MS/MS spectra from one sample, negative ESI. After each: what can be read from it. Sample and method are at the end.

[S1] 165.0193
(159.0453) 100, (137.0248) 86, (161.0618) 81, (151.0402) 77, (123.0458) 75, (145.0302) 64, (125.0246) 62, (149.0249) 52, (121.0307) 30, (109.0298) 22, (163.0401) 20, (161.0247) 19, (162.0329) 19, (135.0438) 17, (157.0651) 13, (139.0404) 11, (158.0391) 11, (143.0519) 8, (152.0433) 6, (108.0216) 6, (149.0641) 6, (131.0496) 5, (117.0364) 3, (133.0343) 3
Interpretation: Likely formula C8H6O4 ([M-H]-, ion C8H5O4-). Much of the strong signal is not assigned to this ion.

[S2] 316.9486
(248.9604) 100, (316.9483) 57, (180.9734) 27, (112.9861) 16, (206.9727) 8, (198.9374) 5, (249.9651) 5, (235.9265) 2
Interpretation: Likely inorganic or metal-containing ion. (p = 0.80).

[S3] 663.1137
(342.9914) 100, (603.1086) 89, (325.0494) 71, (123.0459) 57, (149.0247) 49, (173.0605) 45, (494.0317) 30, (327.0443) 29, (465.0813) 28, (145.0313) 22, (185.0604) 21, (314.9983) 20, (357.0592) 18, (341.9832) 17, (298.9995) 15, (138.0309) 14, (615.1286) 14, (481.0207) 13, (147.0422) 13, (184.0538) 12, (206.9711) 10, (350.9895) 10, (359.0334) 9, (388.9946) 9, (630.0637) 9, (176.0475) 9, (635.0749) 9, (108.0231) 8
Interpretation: By mass alone: 138.0309 C5H4N3O2-, 123.0459 C7H7O2-.

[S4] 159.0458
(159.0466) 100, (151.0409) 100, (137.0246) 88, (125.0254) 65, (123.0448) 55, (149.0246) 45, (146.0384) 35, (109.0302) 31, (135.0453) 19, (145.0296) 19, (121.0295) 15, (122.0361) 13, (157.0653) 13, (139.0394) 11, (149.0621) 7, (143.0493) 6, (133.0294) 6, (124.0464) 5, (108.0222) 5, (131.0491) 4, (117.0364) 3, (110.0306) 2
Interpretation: Mass differences fit HF to 139.0394.

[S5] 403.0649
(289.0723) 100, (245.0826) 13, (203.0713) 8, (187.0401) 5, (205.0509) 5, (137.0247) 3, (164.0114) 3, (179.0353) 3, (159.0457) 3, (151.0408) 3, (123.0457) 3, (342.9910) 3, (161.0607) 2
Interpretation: Tentative formulas, best first: C19H15O10- 0.24.

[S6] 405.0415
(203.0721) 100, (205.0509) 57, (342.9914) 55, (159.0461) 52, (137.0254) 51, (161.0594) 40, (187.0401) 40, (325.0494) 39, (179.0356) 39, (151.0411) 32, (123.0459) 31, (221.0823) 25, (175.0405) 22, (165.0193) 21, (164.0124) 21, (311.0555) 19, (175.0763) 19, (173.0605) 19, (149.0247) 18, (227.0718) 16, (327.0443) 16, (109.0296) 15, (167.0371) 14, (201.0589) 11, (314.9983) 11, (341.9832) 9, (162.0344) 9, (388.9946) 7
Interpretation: By mass alone: 123.0459 C7H7O2-. Tentative formulas, best first: C17H13N2O8S- 0.17.

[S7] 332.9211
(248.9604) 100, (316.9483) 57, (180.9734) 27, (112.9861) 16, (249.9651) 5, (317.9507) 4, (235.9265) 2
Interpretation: Likely inorganic or metal-containing ion. (p = 0.80).

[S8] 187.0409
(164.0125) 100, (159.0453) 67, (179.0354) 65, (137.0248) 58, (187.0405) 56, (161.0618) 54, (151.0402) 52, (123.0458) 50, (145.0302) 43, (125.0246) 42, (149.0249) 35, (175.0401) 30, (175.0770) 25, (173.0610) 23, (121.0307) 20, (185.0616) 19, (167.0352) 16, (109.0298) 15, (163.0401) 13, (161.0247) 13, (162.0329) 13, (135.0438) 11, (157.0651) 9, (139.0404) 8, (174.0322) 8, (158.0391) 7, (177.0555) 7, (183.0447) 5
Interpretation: Mass differences fit HF to 167.0352, CO to 159.0453, C2H2O to 145.0302. By mass alone: 123.0458 C7H7O2-, 109.0298 C6H5O2-.

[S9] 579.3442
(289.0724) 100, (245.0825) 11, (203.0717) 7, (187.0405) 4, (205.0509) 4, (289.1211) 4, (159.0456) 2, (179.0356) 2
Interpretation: Tentative formulas, best first: C32H52O7P- 0.60; C34H47N2O6- 0.24. If right, neutral C32H53O7P, [M-H]-. Assuming C32H52O7P-: peaks explained: 245.0825 C14H13O4-, 203.0717 C12H11O3-.

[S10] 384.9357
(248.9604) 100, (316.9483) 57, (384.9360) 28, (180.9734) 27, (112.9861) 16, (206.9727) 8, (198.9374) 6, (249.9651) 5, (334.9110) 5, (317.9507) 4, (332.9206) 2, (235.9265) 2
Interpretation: Likely inorganic or metal-containing ion. (p = 0.80).

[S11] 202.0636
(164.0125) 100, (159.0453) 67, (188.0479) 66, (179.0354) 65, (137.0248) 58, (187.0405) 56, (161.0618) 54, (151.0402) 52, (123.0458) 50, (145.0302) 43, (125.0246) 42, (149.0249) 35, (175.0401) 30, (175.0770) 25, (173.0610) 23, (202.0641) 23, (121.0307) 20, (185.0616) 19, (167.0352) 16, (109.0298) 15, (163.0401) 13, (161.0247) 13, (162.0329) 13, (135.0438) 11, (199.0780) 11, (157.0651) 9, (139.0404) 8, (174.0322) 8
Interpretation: By mass alone: 123.0458 C7H7O2-, 109.0298 C6H5O2-.

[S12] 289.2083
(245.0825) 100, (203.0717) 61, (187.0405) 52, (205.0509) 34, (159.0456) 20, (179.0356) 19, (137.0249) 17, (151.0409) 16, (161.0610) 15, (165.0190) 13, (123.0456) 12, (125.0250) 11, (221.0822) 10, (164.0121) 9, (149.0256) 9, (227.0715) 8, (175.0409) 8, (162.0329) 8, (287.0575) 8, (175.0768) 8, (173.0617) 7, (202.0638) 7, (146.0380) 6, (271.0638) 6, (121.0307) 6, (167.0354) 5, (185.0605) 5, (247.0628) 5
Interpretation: No confident match or formula.

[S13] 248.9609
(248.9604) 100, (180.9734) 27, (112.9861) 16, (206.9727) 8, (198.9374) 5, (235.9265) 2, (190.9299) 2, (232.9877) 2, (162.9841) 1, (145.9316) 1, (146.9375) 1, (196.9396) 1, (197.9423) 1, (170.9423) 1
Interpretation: Likely inorganic or metal-containing ion. (p = 0.65).

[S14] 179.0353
(159.0456) 100, (137.0248) 98 <C7H5O3- (loss of C2H2O)>, (179.0352) 96 <C9H7O4- (precursor)>, (151.0402) 91 <C8H7O3- (loss of CO)>, (161.0608) 83, (145.0293) 80, (123.0454) 72 <C7H7O2- (loss of C2O2)>, (165.0197) 66 <C8H5O4- (loss of CH2)>, (149.0253) 60 <C8H5O3- (loss of CH2O)>, (125.0243) 57, (164.0123) 51, (175.0401) 44, (162.0338) 38, (175.0762) 35, (173.0603) 34, (121.0305) 33 <C7H5O2- (loss of C2H2O2)>, (167.0362) 27, (109.0300) 27 <C6H5O2- (loss of C3H2O2)>, (135.0454) 20 <C8H7O2- (loss of CO2)>, (161.0245) 19 <C9H5O3- (loss of H2O)>, (174.0327) 16, (177.0551) 12, (139.0398) 11, (158.0379) 10, (157.0664) 9, (152.0429) 9, (149.0620) 9, (131.0506) 7
Interpretation: Likely formula C9H8O4 ([M-H]-, ion C9H7O4-). (p = 0.89).
Chance of each structure for C9H8O4 [M-H]-: 4H-chromene-2,6,7-triol, OC1=CCc2cc(O)c(O)cc2O1: 8%; 6,7-dihydroxy-3,4-dihydrochromen-2-one, O=C1CCc2cc(O)c(O)cc2O1: 6%; none of these: 86%

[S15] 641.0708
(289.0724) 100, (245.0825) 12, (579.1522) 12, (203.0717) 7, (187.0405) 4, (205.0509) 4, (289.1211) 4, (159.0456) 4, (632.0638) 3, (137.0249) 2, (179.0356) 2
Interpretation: Tentative formulas, best first: C29H22O15P- 0.24.
